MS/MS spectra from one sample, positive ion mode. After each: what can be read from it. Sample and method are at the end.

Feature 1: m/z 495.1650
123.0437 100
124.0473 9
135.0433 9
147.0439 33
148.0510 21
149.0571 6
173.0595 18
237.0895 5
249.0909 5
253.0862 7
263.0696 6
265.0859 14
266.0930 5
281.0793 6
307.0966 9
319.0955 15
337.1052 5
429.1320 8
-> Fragment formulas: 173.0595 C11H9O2+, 147.0439 C9H7O2+, 123.0437 C7H7O2+. [M+H]+ of C27H26O9; a weak lead is Princepin, OCC1Oc2ccc(C3OCC4C(c5ccc(O)c(O)c5)OCC34)cc2OC1c1ccc(O)c(O)c1 or something close to it. (p = 0.51). Eluted at 3.8 min.
Possible structures for C27H26O9 [M+H]+ (probability): Princepin, OCC1Oc2ccc(C3OCC4C(c5ccc(O)c(O)c5)OCC34)cc2OC1c1ccc(O)c(O)c1 (0.11) | OCC1Oc2cc(C3OCC4C(c5ccc(O)c(O)c5)OCC34)ccc2OC1c1ccc(O)c(O)c1 (0.05) | OCC=Cc1ccc2c(c1)OC(CO)C(c1ccc3c(c1)OC(CO)C(c1ccc(O)c(O)c1)O3)O2 (0.04) | none of these (0.80)

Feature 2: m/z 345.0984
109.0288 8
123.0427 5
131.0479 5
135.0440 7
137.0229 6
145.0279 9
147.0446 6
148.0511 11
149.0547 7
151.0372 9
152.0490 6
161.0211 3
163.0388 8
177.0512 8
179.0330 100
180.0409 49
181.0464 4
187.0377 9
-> Likely formula C18H16O7 ([M+H]+, ion C18H17O7+). This scan alone may not settle the call. (p = 0.81). Eluted at 4.3 min.
Possible structures for C18H16O7 [M+H]+ (probability): O=C(O)C=Cc1ccc2c(c1)OC(CO)C(c1ccc(O)c(O)c1)O2 (0.15) | Isoamericanoic acid A, O=C(O)C=Cc1ccc2c(c1)OC(c1ccc(O)c(O)c1)C(CO)O2 (0.09) | none of these (0.76)

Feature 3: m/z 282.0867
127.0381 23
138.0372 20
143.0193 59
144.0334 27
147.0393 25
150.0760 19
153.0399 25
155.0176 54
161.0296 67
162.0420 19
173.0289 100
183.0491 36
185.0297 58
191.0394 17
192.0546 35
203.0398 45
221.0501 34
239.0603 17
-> No confident formula. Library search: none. Eluted at 0.3 min.

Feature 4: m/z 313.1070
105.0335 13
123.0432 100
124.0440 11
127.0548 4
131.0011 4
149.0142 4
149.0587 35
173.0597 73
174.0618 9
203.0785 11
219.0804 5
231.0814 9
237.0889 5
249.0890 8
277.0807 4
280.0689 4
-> Peaks explained: 173.0597 C11H9O2+, 149.0587 C9H9O2+, 123.0432 C7H7O2+. Likely formula C18H16O5 ([M+H]+, ion C18H17O5+). (p = 0.90). Eluted at 2.8 min.

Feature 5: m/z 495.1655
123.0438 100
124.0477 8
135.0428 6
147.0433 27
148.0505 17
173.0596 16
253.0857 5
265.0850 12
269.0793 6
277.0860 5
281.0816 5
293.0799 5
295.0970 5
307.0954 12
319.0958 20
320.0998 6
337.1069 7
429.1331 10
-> Main product ions: 319.0958 C20H15O4+, 147.0433 C9H7O2+, 123.0438 C7H7O2+. [M+H]+ of C27H26O9; a weak lead is Princepin, OCC1Oc2ccc(C3OCC4C(c5ccc(O)c(O)c5)OCC34)cc2OC1c1ccc(O)c(O)c1 or something close to it. (p = 0.51). Eluted at 3.8 min.
Possible structures for C27H26O9 [M+H]+ (probability): Princepin, OCC1Oc2ccc(C3OCC4C(c5ccc(O)c(O)c5)OCC34)cc2OC1c1ccc(O)c(O)c1 (0.11) | OCC1Oc2cc(C3OCC4C(c5ccc(O)c(O)c5)OCC34)ccc2OC1c1ccc(O)c(O)c1 (0.05) | OCC=Cc1ccc2c(c1)OC(CO)C(c1ccc3c(c1)OC(CO)C(c1ccc(O)c(O)c1)O3)O2 (0.04) | none of these (0.80)

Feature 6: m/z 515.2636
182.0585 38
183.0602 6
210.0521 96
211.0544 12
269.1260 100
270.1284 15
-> Ion formula probably C28H36N4NaO4+. (p = 0.53). Eluted at 1.3 min.

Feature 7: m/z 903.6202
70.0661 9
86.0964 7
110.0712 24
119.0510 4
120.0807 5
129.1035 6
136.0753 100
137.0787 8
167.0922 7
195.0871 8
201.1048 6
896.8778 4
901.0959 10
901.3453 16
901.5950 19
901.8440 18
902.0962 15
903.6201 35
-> Small ions: 86.0964 C5H12N+, 70.0661 C4H8N+. No confident formula. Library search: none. Eluted at 4.9 min.

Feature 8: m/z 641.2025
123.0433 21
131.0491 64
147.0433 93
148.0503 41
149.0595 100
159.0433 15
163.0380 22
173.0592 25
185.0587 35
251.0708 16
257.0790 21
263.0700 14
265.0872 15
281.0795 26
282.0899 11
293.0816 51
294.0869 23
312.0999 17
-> Likely formula C36H32O11 ([M+H]+, ion C36H33O11+). (p = 0.82). Eluted at 5.0 min.

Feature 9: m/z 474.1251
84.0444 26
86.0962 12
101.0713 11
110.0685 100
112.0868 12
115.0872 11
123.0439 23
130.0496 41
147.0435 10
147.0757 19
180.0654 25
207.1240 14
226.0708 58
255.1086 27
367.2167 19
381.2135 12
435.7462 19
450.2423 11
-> Small ions: 147.0757 C5H11N2O3+, 130.0496 C5H8NO3+, 84.0444 C4H6NO+. No confident formula. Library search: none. Eluted at 3.1 min.

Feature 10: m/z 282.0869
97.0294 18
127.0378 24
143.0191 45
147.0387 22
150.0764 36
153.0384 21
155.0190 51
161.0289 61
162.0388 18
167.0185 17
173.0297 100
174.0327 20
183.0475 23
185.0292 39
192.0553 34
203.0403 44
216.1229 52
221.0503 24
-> Small ions: 97.0294 C5H5O2+. No confident formula. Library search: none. Eluted at 0.3 min.

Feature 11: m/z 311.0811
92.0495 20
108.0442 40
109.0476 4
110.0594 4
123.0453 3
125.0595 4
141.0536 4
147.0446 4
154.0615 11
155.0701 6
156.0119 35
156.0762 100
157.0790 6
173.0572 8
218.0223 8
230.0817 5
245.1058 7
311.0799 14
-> Main product ions: 156.0762 C6H10N3O2+, 156.0119 C6H6NO2S+, 108.0442 C6H6NO+, 92.0495 C6H6N+. [M+H]+ of C12H14N4O4S, probably Sulfadimethoxine, COc1cc(NS(=O)(=O)c2ccc(N)cc2)nc(OC)n1. Likely class: Benzene and substituted derivatives. (p = 0.78). Eluted at 4.4 min.
Possible structures for C12H14N4O4S [M+H]+ (probability): Sulfadimethoxine, COc1cc(NS(=O)(=O)c2ccc(N)cc2)nc(OC)n1 (0.78) | sulphamoprine, COc1cc(OC)nc(NS(=O)(=O)c2ccc(N)cc2)n1 (0.09) | Sulfadoxine, COc1ncnc(NS(=O)(=O)c2ccc(N)cc2)c1OC (0.05) | none of these (0.08)

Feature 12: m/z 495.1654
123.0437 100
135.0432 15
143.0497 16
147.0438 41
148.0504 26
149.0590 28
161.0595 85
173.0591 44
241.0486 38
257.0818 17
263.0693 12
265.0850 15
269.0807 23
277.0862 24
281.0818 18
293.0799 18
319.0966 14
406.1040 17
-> Peaks explained: 173.0591 C11H9O2+, 161.0595 C10H9O2+, 123.0437 C7H7O2+. [M+H]+ of C27H26O9; a weak lead is Princepin, OCC1Oc2ccc(C3OCC4C(c5ccc(O)c(O)c5)OCC34)cc2OC1c1ccc(O)c(O)c1 or something close to it. (p = 0.51). Eluted at 4.6 min.
Possible structures for C27H26O9 [M+H]+ (probability): Princepin, OCC1Oc2ccc(C3OCC4C(c5ccc(O)c(O)c5)OCC34)cc2OC1c1ccc(O)c(O)c1 (0.07) | OCC1Oc2cc(C3OCC4C(c5ccc(O)c(O)c5)OCC34)ccc2OC1c1ccc(O)c(O)c1 (0.05) | OCC=Cc1ccc2c(c1)OC(CO)C(c1ccc3c(c1)OC(CO)C(c1ccc(O)c(O)c1)O3)O2 (0.04) | none of these (0.84)

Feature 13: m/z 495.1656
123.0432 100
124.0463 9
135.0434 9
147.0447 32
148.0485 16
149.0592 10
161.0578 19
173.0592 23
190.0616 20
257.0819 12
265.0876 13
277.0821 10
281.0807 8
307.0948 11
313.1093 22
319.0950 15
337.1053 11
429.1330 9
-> Peaks explained: 319.0950 C20H15O4+, 173.0592 C11H9O2+, 147.0447 C9H7O2+, 123.0432 C7H7O2+. [M+H]+ of C27H26O9; a weak lead is Princepin, OCC1Oc2ccc(C3OCC4C(c5ccc(O)c(O)c5)OCC34)cc2OC1c1ccc(O)c(O)c1 or something close to it. (p = 0.51). Eluted at 3.6 min.
Possible structures for C27H26O9 [M+H]+ (probability): Princepin, OCC1Oc2ccc(C3OCC4C(c5ccc(O)c(O)c5)OCC34)cc2OC1c1ccc(O)c(O)c1 (0.11) | OCC1Oc2cc(C3OCC4C(c5ccc(O)c(O)c5)OCC34)ccc2OC1c1ccc(O)c(O)c1 (0.05) | OCC=Cc1ccc2c(c1)OC(CO)C(c1ccc3c(c1)OC(CO)C(c1ccc(O)c(O)c1)O3)O2 (0.04) | none of these (0.80)

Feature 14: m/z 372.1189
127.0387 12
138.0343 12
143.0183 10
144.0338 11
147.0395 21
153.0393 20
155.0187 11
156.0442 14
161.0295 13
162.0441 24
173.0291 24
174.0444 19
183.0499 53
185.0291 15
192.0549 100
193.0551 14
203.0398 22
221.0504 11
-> Losses from the precursor: C6H12O6 to 192.0549. Tentative formulas, best first: C16H20F2N3O3S+ 0.27. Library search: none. Eluted at 0.3 min.

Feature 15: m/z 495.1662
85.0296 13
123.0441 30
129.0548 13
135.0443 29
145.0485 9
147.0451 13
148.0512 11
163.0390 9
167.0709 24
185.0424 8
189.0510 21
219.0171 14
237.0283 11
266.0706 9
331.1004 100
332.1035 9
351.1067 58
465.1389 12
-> Likely formula C27H26O9 ([M+H]+, ion C27H27O9+). This scan alone may not settle the call. (p = 0.77). Eluted at 3.7 min.
Possible structures for C27H26O9 [M+H]+ (probability): Princepin, OCC1Oc2ccc(C3OCC4C(c5ccc(O)c(O)c5)OCC34)cc2OC1c1ccc(O)c(O)c1 (0.13) | OCC1Oc2cc(C3OCC4C(c5ccc(O)c(O)c5)OCC34)ccc2OC1c1ccc(O)c(O)c1 (0.04) | OCC=Cc1ccc2c(c1)OC(CO)C(c1ccc3c(c1)OC(CO)C(c1ccc(O)c(O)c1)O3)O2 (0.04) | none of these (0.79)

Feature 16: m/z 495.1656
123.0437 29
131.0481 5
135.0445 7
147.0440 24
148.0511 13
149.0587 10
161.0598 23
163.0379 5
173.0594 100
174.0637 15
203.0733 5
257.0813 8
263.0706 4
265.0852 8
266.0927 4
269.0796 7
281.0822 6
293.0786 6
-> Assigned ions: 173.0594 C11H9O2+, 147.0440 C9H7O2+, 123.0437 C7H7O2+. [M+H]+ of C27H26O9; a weak lead is Princepin, OCC1Oc2ccc(C3OCC4C(c5ccc(O)c(O)c5)OCC34)cc2OC1c1ccc(O)c(O)c1 or something close to it. (p = 0.51). Eluted at 4.0 min.
Possible structures for C27H26O9 [M+H]+ (probability): Princepin, OCC1Oc2ccc(C3OCC4C(c5ccc(O)c(O)c5)OCC34)cc2OC1c1ccc(O)c(O)c1 (0.11) | OCC1Oc2cc(C3OCC4C(c5ccc(O)c(O)c5)OCC34)ccc2OC1c1ccc(O)c(O)c1 (0.05) | OCC=Cc1ccc2c(c1)OC(CO)C(c1ccc3c(c1)OC(CO)C(c1ccc(O)c(O)c1)O3)O2 (0.04) | none of these (0.80)

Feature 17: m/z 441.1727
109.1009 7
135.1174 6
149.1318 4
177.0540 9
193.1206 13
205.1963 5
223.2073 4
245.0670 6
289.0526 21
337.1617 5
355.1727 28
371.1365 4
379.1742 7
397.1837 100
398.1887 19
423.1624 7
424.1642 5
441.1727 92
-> Losses from the precursor: CO2 to 397.1837, C3H2O3 to 355.1727. Likely formula C19H30O10 ([M+Na]+, ion C19H30NaO10+). (p = 0.89). Eluted at 4.0 min.

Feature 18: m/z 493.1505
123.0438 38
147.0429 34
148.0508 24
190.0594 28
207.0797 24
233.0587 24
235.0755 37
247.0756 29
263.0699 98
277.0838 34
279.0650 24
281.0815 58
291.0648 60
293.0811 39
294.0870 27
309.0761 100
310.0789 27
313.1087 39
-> Reads as calcium adduct ion (CaC15H35NO12S+). (p = 0.71). Eluted at 4.5 min.

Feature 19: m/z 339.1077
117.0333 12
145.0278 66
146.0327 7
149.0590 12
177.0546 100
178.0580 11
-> Losses from the precursor: C6H10O5 to 177.0546. Peaks explained: 177.0546 C10H9O3+, 145.0278 C9H5O2+. [M+H-H2O]+ of C16H20O9; a weak lead is HY-N2723, COc1cc(C=CC(=O)OCC2OC(O)C(O)C(O)C2O)ccc1O or something close to it. (p = 0.51). Eluted at 3.3 min.
Possible structures for C16H20O9 [M+H-H2O]+ (probability): HY-N2723, COc1cc(C=CC(=O)OCC2OC(O)C(O)C(O)C2O)ccc1O (0.10) | Feruloyl Hexoside, COc1cc(C=CC(=O)OC2OC(CO)C(O)C(O)C2O)ccc1O (0.10) | none of these (0.80)

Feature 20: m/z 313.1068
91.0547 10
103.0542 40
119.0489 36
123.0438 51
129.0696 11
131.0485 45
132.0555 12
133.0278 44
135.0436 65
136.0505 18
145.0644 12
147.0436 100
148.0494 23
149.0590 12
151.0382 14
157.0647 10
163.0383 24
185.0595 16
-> Peaks explained: 147.0436 C9H7O2+, 135.0436 C8H7O2+, 133.0278 C8H5O2+, 131.0485 C9H7O+, 123.0438 C7H7O2+, 103.0542 C8H7+. Likely formula C18H16O5 ([M+H]+, ion C18H17O5+). (p = 0.81). Eluted at 4.1 min.

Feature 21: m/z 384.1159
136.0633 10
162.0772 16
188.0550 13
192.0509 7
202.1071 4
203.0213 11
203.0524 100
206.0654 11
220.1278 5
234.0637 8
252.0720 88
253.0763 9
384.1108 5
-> Losses from the precursor: C5H8O4 to 252.0720. [M+H]+ of C14H17N5O8, probably S-N6-succinyladenosine, O=C(O)CC(Nc1ncnc2c1ncn2C1OC(CO)C(O)C1O)C(=O)O. (p = 0.72). Eluted at 0.7 min.
Possible structures for C14H17N5O8 [M+H]+ (probability): S-N6-succinyladenosine, O=C(O)CC(Nc1ncnc2c1ncn2C1OC(CO)C(O)C1O)C(=O)O (0.72) | none of these (0.28)

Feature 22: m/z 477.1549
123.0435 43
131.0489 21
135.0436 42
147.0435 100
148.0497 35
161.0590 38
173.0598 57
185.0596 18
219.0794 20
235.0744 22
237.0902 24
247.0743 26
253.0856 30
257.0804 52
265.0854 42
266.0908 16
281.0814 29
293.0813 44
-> Fragment formulas: 293.0813 C18H13O4+, 257.0804 C15H13O4+, 173.0598 C11H9O2+, 147.0435 C9H7O2+, 135.0436 C8H7O2+, 123.0435 C7H7O2+. Ion formula probably C27H25O8+. (p = 0.56). Eluted at 4.2 min.

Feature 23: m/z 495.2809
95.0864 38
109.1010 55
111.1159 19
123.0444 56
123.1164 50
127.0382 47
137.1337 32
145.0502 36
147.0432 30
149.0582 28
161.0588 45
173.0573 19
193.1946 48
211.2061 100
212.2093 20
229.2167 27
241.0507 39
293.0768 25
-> Small ions: 123.1164 C9H15+, 109.1010 C8H13+, 95.0864 C7H11+. No confident formula. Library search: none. Eluted at 4.5 min.

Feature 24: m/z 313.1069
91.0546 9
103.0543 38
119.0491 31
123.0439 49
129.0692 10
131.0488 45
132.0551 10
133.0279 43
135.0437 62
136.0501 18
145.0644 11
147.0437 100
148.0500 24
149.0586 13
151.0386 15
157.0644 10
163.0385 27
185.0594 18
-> Peaks explained: 147.0437 C9H7O2+, 135.0437 C8H7O2+. Likely formula C18H16O5 ([M+H]+, ion C18H17O5+). (p = 0.81). Eluted at 4.1 min.

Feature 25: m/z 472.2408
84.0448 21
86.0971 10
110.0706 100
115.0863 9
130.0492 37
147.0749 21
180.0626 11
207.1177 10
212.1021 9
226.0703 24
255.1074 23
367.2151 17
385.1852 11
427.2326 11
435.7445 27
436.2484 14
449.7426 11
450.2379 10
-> Small ions: 130.0492 C5H8NO3+, 86.0971 C5H12N+, 84.0448 C4H6NO+. No confident formula. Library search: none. Eluted at 3.0 min.

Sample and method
Source given for the study: food metagenome
Mass spectrometer: maXis
Preparation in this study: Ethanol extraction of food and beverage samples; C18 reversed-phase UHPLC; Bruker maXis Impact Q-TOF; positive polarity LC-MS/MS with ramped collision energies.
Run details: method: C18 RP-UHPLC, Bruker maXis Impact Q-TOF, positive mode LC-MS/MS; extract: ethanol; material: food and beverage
Study: Global Foodomics dataset 3500
